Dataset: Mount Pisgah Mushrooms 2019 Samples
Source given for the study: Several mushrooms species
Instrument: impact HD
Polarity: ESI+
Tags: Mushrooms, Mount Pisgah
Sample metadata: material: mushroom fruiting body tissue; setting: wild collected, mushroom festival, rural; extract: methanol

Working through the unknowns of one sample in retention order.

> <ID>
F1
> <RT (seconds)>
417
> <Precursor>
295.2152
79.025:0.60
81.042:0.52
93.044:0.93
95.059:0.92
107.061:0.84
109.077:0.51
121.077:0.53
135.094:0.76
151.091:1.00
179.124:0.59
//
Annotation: Small ions: 109.077 C6H9N2+, 107.061 C6H7N2+.

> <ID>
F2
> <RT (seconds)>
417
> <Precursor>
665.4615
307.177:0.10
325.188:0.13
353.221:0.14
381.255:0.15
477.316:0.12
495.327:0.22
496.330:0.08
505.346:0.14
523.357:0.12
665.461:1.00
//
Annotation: Unassigned.

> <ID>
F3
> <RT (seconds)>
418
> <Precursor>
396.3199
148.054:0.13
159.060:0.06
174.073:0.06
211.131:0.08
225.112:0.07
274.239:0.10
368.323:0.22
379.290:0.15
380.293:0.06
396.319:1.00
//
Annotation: Precursor loses CO to 368.323.

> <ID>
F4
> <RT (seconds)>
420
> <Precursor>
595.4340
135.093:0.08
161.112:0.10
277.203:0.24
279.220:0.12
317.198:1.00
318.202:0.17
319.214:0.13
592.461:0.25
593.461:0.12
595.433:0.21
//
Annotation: No confident match or formula.

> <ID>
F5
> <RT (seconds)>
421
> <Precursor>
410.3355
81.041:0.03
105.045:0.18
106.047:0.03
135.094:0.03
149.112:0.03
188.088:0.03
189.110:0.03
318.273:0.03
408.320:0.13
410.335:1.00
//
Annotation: Small ions: 105.045 C6H5N2+.

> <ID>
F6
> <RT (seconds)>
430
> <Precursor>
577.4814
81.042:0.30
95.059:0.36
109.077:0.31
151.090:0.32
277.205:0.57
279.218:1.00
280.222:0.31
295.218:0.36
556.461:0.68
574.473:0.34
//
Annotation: Unassigned.

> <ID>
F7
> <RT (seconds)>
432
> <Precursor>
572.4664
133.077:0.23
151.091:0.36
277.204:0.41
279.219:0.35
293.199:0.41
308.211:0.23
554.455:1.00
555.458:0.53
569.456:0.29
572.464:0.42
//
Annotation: Precursor loses H2O to 554.455.

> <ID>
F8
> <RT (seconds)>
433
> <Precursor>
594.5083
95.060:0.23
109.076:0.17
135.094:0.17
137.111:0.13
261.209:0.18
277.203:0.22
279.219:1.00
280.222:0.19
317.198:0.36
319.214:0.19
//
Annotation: Small ions: 109.076 C6H9N2+, 95.060 C5H7N2+.

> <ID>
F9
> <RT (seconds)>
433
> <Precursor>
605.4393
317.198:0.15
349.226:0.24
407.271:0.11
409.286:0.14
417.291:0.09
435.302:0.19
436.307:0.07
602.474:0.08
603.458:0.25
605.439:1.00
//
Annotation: Unassigned.

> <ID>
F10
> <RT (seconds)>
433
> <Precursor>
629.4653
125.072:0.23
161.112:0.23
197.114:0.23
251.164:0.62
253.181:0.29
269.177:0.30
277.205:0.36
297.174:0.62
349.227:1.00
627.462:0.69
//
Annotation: Unknown.

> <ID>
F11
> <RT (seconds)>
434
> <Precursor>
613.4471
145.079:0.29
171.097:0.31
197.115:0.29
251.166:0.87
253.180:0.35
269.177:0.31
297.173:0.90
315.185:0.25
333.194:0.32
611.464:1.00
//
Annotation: No confident match or formula.

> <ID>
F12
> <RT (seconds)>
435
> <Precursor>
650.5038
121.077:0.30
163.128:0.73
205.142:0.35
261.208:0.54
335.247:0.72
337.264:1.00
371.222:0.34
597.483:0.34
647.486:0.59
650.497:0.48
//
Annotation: No confident match or formula.

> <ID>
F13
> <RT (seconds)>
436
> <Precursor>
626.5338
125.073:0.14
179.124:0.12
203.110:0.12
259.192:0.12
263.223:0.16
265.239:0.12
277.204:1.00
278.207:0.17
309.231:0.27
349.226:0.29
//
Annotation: No annotation.

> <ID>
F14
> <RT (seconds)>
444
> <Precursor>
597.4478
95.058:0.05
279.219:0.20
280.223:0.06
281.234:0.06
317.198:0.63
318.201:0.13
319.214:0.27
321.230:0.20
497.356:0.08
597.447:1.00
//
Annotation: Unknown.

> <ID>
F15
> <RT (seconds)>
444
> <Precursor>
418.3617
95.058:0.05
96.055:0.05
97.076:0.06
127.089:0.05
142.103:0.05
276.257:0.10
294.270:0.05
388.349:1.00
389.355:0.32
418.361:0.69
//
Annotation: Precursor loses CH2O to 388.349. Small ions: 97.076 C5H9N2+.

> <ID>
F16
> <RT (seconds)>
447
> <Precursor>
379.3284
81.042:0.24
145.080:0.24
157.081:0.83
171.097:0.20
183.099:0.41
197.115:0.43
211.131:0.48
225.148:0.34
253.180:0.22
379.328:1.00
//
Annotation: No confident match or formula.

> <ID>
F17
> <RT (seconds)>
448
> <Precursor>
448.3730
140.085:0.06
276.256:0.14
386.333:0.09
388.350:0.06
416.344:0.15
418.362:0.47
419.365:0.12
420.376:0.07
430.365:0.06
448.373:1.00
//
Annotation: Precursor loses CO to 420.376, CH2O to 418.362, CH4O to 416.344, C2H4O2 to 388.350.

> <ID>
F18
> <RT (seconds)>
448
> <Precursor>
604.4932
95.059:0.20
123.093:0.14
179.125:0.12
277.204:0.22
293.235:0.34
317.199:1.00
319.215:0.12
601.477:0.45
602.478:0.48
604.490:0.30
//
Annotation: Not annotated.

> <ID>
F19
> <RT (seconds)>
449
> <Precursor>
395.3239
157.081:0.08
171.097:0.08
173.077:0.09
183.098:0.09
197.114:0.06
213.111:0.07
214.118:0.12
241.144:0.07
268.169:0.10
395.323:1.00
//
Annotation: Unassigned.

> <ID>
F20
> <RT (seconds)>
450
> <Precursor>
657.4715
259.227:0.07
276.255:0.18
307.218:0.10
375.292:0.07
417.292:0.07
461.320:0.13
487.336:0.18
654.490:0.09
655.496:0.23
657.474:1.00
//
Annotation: No annotation.

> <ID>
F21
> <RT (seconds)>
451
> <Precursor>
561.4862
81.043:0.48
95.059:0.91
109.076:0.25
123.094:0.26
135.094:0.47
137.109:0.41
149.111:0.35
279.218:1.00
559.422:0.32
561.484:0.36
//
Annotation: Small ions: 109.076 C6H9N2+.

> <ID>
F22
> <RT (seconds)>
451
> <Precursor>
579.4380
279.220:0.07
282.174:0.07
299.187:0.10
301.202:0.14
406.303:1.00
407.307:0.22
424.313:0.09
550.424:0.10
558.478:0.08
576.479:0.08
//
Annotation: Best ion formula, uncertain: C33H59N2O6+. Confidence 0.59.
Assigned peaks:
- 299.187 C16H27O5+
- 301.202 C16H29O5+

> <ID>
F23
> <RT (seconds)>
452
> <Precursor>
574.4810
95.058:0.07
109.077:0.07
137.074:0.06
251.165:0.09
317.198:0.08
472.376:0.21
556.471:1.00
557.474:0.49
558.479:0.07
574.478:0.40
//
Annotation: Candidate ion formulas, none certain: C31H64N3O6+ (score 0.12, explains 62%). Precursor loses H2O to 556.471. Small ions: 109.077 C6H9N2+.

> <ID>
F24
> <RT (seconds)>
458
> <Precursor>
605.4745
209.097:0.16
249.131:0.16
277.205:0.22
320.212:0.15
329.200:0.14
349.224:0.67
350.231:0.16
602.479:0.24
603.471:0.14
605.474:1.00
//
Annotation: No confident match or formula.

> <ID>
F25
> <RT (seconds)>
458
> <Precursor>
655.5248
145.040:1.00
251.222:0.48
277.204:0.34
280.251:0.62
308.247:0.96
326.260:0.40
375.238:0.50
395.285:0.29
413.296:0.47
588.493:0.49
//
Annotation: Unassigned.

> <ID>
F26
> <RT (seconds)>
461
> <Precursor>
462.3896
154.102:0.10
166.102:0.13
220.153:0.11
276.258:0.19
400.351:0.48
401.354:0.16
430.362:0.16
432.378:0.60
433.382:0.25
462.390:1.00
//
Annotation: Precursor loses CH2O to 432.378, CH4O to 430.362.

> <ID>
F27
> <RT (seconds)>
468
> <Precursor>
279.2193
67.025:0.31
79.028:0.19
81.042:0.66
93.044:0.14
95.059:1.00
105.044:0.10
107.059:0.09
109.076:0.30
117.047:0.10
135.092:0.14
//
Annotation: Small ions: 109.076 C6H9N2+, 105.044 C6H5N2+.

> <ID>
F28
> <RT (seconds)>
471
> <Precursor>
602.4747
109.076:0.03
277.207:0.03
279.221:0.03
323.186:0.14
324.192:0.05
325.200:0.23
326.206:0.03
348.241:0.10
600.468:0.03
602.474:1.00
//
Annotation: Small ions: 109.076 C6H9N2+.

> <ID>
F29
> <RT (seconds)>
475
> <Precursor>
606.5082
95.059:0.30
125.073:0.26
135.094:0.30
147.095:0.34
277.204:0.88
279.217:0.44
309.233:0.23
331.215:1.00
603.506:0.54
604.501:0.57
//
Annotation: No confident match or formula.

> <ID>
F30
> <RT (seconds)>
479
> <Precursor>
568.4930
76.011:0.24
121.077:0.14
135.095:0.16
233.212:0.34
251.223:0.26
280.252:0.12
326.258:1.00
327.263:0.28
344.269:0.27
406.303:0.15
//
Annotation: Best ion formula, uncertain: C34H66NO5+. This ion alone may not settle the call. Some main peaks are unassigned, so the spectrum may be mixed.

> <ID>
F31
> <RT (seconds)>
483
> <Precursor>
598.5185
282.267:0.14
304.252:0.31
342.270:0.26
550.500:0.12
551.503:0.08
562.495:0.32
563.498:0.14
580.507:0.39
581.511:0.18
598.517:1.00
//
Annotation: Precursor loses H2O to 580.507, 2 H2O to 562.495.

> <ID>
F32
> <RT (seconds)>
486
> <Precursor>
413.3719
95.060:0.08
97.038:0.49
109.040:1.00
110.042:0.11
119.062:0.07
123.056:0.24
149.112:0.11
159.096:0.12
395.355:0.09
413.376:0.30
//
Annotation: Small ions: 109.040 C5H5N2O+, 95.060 C5H7N2+.

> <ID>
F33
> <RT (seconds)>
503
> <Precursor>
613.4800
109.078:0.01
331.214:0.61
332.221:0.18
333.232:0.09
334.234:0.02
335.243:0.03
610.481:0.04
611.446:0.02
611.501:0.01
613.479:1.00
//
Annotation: Candidate ion formulas, none certain: C34H65N2O7+ (score 0.34, explains 75%).

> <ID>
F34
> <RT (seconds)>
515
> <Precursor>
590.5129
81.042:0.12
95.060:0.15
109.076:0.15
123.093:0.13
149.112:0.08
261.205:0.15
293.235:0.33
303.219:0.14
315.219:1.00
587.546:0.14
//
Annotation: Small ions: 109.076 C6H9N2+, 95.060 C5H7N2+.

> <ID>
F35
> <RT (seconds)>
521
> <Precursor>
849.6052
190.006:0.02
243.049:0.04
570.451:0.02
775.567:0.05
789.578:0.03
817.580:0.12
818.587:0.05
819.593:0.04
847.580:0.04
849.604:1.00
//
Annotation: Precursor loses CH2O to 819.593, CH4O to 817.580.
